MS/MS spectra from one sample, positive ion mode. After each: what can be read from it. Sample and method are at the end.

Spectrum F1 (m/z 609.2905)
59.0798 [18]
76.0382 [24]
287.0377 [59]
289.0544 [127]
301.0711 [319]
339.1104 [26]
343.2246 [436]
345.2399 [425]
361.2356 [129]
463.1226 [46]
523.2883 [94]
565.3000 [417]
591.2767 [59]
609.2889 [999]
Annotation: Likely formula C29H46O12 ([M+Na]+, ion C29H46NaO12+). (p = 0.87). RT 356 s.
Assigned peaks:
- 287.0377 C9H12NaO9+
- 301.0711 C16H13O6+
- 343.2246 C20H32NaO3+
- 345.2399 C20H34NaO3+
- 361.2356 C20H34NaO4+
- 523.2883 C26H44NaO9+ (loss of C3H2O3)
- 565.3000 C28H46NaO10+ (loss of CO2)
- 591.2767 C29H44NaO11+ (loss of H2O)
- 609.2889 precursor

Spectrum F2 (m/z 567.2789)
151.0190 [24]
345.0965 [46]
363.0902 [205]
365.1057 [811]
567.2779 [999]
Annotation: Best ion formula, uncertain: C27H44NaO11+. (p = 0.83). RT 356 s.
Assigned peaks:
- 363.0902 C12H20NaO11+
- 365.1057 C12H22NaO11+
- 567.2779 precursor

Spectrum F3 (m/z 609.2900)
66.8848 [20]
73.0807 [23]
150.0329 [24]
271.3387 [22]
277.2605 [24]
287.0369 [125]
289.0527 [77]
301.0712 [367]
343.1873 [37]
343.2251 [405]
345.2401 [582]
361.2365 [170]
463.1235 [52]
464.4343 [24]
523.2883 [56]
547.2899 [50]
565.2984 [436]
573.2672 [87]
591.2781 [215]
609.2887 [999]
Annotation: Likely formula C29H46O12 ([M+Na]+, ion C29H46NaO12+). (p = 0.85). RT 357 s.
Assigned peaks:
- 287.0369 C9H12NaO9+
- 289.0527 C9H14NaO9+
- 301.0712 C16H13O6+
- 343.2251 C20H32NaO3+
- 345.2401 C20H34NaO3+
- 523.2883 C26H44NaO9+ (loss of C3H2O3)
- 547.2899 C28H44NaO9+ (loss of CH2O3)
- 565.2984 C28H46NaO10+ (loss of CO2)
- 591.2781 C29H44NaO11+ (loss of H2O)
- 609.2887 precursor

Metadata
Species: Pycnanthemum virginianum
MS platform: Orbitrap Fusion
Study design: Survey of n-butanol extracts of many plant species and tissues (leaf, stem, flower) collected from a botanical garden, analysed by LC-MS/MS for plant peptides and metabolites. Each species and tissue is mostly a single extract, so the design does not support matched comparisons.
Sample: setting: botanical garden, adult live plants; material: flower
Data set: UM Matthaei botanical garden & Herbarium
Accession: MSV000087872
